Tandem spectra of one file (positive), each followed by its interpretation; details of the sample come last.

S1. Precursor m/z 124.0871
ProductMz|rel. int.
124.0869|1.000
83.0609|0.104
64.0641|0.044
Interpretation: Composition C6H10N3+; not identified further. A better scan would help confirm this. Elutes at 307 s.
Peak assignments: m/z 83.0609 C4H7N2+ (C2H3N lost); m/z 124.0869 C6H10N3+ (precursor)

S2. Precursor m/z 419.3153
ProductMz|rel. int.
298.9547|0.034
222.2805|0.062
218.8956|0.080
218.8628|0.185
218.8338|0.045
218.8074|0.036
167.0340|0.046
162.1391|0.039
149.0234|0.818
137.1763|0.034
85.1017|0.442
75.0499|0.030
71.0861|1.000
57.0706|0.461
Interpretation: Likely formula C26H42O4 ([M+H]+, ion C26H43O4+). Class: Benzene and substituted derivatives. Elutes at 311 s.
Chance of each structure for C26H42O4 [M+H]+: Diisononyl phthalate, CC(C)CCCCCCOC(=O)c1ccccc1C(=O)OCCCCCCC(C)C 0.30; Bis(3,5,5-trimethylhexyl) phthalate, CC(CCOC(=O)c1ccccc1C(=O)OCCC(C)CC(C)(C)C)CC(C)(C)C 0.05; bis(2,4-dimethylheptyl) benzene-1,2-dicarboxylate, CCCC(C)CC(C)COC(=O)c1ccccc1C(=O)OCC(C)CC(C)CCC 0.03; something else 0.62
Peak assignments: m/z 57.0706 C4H9+; m/z 71.0861 C5H11+; m/z 85.1017 C6H13+; m/z 149.0234 C8H5O3+; m/z 167.0340 C8H7O4+

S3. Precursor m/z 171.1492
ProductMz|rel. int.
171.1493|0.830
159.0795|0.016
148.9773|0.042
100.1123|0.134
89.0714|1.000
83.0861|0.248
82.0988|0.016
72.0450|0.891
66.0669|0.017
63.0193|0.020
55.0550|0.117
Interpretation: Likely formula C9H18N2O ([M+H]+, ion C9H19N2O+). Elutes at 311 s.
Chance of each structure for C9H18N2O [M+H]+: 3-Cyclohexyl-1,1-dimethylurea, CN(C)C(=O)NC1CCCCC1 0.28; something else 0.72
Peak assignments: m/z 55.0550 C4H7+; m/z 72.0450 C3H6NO+ (C6H13N lost); m/z 83.0861 C6H11+ (C3H8N2O lost); m/z 89.0714 C3H9N2O+ (C6H10 lost); m/z 100.1123 C6H14N+ (C3H5NO lost); m/z 171.1493 C9H19N2O+ (precursor)

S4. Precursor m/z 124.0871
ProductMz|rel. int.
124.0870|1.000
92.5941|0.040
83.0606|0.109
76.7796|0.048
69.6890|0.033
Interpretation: Composition C6H10N3+; not identified further. A better scan would help confirm this. Elutes at 323 s.

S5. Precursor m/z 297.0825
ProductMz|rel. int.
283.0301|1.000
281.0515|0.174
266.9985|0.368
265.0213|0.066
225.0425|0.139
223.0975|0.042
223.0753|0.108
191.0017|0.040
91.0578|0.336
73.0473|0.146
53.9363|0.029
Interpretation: Reads as iron adduct ion (FeC10H25O4S+). Elutes at 324 s.

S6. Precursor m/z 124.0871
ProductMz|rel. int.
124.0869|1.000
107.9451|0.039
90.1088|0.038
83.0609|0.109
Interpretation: Best ion formula, uncertain: C6H10N3+. Elutes at 329 s.
Peak assignments: m/z 83.0609 C4H7N2+ (C2H3N lost); m/z 124.0869 C6H10N3+ (precursor)

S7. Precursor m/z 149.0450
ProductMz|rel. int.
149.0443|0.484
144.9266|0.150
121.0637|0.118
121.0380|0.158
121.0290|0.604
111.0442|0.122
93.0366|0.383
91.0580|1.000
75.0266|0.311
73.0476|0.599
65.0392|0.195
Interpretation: Fragments with one fitting formula: 111.0442 C6H7O2+. Elutes at 331 s.

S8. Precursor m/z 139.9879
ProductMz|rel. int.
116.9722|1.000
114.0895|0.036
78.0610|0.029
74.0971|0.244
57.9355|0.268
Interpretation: Reads as inorganic or metal-containing ion. Elutes at 335 s.

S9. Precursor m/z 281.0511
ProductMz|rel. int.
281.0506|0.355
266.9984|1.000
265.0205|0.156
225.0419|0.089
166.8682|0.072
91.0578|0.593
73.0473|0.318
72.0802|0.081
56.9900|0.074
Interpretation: Reads as siloxane background ion. Elutes at 336 s.

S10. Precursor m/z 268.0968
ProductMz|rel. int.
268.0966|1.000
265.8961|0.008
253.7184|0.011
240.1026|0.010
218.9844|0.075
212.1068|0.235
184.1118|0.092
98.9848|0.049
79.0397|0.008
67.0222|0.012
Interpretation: Composition C16H14NO3+; not identified further. Class: Coumarins and derivatives. Elutes at 336 s.
Chance of each structure: Coumarin 343, O=C(O)c1cc2cc3c4c(c2oc1=O)CCCN4CCC3 as [M+H-H2O]+ 0.30; Cc1cc(=O)oc2c1c(=O)n1c3c(cccc23)CCC1 as [M+H]+ 0.04; something else 0.66
Peak assignments: m/z 184.1118 C13H14N+ (C3O3 lost); m/z 212.1068 C14H14NO+ (C2O2 lost); m/z 240.1026 C15H14NO2+ (CO lost); m/z 268.0966 C16H14NO3+ (precursor)

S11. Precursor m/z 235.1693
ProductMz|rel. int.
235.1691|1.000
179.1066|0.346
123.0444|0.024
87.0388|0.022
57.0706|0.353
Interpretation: [M+H]+ of C15H22O2, probably 3,5-Ditert-butyl-4-hydroxybenzaldehyde, CC(C)(C)c1cc(C=O)cc(C(C)(C)C)c1O. Elutes at 340 s.
Chance of each structure for C15H22O2 [M+H]+: 3,5-Ditert-butyl-4-hydroxybenzaldehyde, CC(C)(C)c1cc(C=O)cc(C(C)(C)C)c1O 0.88; 3,5-Di-tert-butylsalicylaldehyde, CC(C)(C)c1cc(C=O)c(O)c(C(C)(C)C)c1 0.06; something else 0.06
Peak assignments: m/z 57.0706 C4H9+ from *C(C)(C)C; m/z 123.0444 C7H7O2+; m/z 179.1066 C11H15O2+ from *c1cc(C=O)cc(C(C)(C)C)c1O; m/z 235.1691 C15H23O2+ (precursor)

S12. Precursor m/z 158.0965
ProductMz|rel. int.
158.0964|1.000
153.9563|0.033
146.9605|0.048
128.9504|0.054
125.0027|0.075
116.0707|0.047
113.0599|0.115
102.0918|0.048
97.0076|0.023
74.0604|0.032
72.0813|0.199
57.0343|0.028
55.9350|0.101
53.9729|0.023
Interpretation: Not annotated. Elutes at 341 s.

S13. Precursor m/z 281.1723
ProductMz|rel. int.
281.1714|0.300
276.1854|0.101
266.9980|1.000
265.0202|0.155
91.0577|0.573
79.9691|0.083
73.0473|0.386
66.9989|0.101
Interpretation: Reads as siloxane background ion. Elutes at 348 s.

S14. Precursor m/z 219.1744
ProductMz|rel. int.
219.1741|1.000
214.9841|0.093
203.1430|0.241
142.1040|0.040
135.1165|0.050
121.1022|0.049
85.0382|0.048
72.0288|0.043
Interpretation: Likely formula C15H22O ([M+H]+, ion C15H23O+). Elutes at 350 s.
Chance of each structure for C15H22O [M+H]+: Turmerone, CC(C)=CC(=O)CC(C)C1=CCC(C)=CC1 0.28; 2-methyl-6-(4-methylcyclohexa-2,4-dien-1-yl)hept-2-en-4-one, CC(C)=CC(=O)CC(C)C1C=CC(C)=CC1 0.08; Tumerone, CC(C)=CC(=O)CC(C)C1=CC=C(C)CC1 0.05; something else 0.59
Peak assignments: m/z 121.1022 C9H13+ (C6H10O lost); m/z 135.1165 C10H15+ (C5H8O lost); m/z 203.1430 C14H19O+ (CH4 lost); m/z 219.1741 C15H23O+ (precursor)

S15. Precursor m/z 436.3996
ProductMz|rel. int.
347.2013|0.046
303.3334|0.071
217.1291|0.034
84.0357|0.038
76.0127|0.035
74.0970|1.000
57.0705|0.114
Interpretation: Fragments with one fitting formula: 74.0970 C4H12N+, 57.0705 C4H9+. Elutes at 354 s.

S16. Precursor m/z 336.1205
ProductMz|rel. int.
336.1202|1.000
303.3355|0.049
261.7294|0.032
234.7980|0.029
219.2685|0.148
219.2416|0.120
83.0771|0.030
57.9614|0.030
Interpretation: Composition C18H19NNaO4+; not identified further. This ion alone may not settle the call. Elutes at 354 s.

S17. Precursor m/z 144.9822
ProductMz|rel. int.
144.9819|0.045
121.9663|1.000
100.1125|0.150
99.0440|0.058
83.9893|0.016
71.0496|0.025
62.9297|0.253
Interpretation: Reads as inorganic or metal-containing ion. Elutes at 355 s.

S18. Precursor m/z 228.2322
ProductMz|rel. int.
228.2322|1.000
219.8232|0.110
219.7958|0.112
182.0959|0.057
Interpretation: Composition C14H30NO+; not identified further. A better scan would help confirm this. Elutes at 356 s.

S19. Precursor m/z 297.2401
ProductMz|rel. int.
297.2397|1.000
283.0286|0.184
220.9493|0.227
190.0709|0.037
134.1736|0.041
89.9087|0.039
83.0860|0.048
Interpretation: Reads as siloxane background ion. A better scan would help confirm this. Elutes at 357 s.

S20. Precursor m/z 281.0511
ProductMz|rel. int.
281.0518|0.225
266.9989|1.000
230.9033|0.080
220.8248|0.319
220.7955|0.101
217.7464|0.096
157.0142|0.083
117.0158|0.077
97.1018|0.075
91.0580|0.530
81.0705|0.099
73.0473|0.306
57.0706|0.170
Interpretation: Reads as siloxane background ion. Elutes at 358 s.

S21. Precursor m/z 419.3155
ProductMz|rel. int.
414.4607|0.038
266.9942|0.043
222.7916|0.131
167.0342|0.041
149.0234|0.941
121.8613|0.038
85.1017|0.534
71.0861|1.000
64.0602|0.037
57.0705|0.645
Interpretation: Likely formula C26H42O4 ([M+H]+, ion C26H43O4+). Class: Benzene and substituted derivatives. Elutes at 358 s.
Chance of each structure for C26H42O4 [M+H]+: Diisononyl phthalate, CC(C)CCCCCCOC(=O)c1ccccc1C(=O)OCCCCCCC(C)C 0.30; Bis(3,5,5-trimethylhexyl) phthalate, CC(CCOC(=O)c1ccccc1C(=O)OCCC(C)CC(C)(C)C)CC(C)(C)C 0.05; bis(2,4-dimethylheptyl) benzene-1,2-dicarboxylate, CCCC(C)CC(C)COC(=O)c1ccccc1C(=O)OCC(C)CC(C)CCC 0.03; something else 0.62
Peak assignments: m/z 57.0705 C4H9+; m/z 71.0861 C5H11+; m/z 85.1017 C6H13+; m/z 149.0234 C8H5O3+; m/z 167.0342 C8H7O4+

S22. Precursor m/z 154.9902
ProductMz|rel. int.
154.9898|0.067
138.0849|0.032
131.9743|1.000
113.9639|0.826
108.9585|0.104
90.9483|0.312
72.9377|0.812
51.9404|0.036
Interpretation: Reads as inorganic or metal-containing ion. Elutes at 362 s.

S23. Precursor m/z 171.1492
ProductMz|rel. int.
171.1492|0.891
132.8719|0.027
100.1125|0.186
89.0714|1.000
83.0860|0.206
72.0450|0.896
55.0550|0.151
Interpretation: Likely formula C9H18N2O ([M+H]+, ion C9H19N2O+). Elutes at 364 s.
Chance of each structure for C9H18N2O [M+H]+: 3-Cyclohexyl-1,1-dimethylurea, CN(C)C(=O)NC1CCCCC1 0.28; something else 0.72
Peak assignments: m/z 55.0550 C4H7+; m/z 72.0450 C3H6NO+ (C6H13N lost); m/z 83.0860 C6H11+ (C3H8N2O lost); m/z 89.0714 C3H9N2O+ (C6H10 lost); m/z 100.1125 C6H14N+ (C3H5NO lost); m/z 171.1492 C9H19N2O+ (precursor)

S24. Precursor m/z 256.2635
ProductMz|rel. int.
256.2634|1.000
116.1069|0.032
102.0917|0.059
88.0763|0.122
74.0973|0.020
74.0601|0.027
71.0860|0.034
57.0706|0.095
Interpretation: [M+H]+ of C16H33NO; probably Palmitamide, CCCCCCCCCCCCCCCC(N)=O or a near isomer. Class: Fatty Acyls. Elutes at 365 s.
Chance of each structure for C16H33NO [M+H]+: Palmitamide, CCCCCCCCCCCCCCCC(N)=O 0.86; something else 0.14
Peak assignments: m/z 57.0706 C4H9+; m/z 71.0860 C5H11+; m/z 74.0601 C3H8NO+; m/z 74.0973 C4H12N+; m/z 88.0763 C4H10NO+; m/z 102.0917 C5H12NO+; m/z 116.1069 C6H14NO+; m/z 256.2634 C16H34NO+ (precursor)

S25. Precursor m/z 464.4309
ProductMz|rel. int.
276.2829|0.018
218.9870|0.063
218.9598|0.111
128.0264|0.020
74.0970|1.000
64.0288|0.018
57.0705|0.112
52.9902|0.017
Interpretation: Fragments with one fitting formula: 74.0970 C4H12N+, 57.0705 C4H9+. Elutes at 368 s.

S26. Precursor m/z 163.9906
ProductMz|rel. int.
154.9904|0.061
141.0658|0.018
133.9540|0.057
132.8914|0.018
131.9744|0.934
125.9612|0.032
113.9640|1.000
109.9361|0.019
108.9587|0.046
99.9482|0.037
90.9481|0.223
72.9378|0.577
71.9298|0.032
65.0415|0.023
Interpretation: Reads as inorganic or metal-containing ion. Elutes at 378 s.

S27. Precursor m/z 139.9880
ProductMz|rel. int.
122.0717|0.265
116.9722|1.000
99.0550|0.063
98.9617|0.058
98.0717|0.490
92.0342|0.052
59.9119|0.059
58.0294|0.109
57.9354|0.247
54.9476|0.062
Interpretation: Reads as inorganic or metal-containing ion. A better scan would help confirm this. Elutes at 382 s.

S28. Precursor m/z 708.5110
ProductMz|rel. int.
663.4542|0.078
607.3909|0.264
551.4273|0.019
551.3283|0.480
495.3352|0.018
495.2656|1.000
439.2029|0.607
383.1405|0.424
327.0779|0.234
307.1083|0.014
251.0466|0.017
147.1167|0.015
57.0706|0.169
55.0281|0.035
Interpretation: Ranked ion formulas (unconfirmed): C44H71NO4P+ (score 0.08, explains 88%). Elutes at 389 s.

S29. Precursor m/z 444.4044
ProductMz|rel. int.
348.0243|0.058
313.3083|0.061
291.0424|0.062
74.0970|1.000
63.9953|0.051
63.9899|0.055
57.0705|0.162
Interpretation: Best ion formula, uncertain: C26H54NO4+. Elutes at 389 s.
Chance of each structure for C26H53NO4 [M+H]+: (1-hydroxy-3-octadecoxypropan-2-yl) N-butylcarbamate, CCCCCCCCCCCCCCCCCCOCC(CO)OC(=O)NCCCC 0.16; something else 0.84
Peak assignments: m/z 57.0705 C4H9+; m/z 74.0970 C4H12N+

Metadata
MS platform: Q Exactive HF
Run type: pooled QC
Method: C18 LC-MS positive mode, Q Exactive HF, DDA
Dataset: Botrytis-Bacillus - Interaction
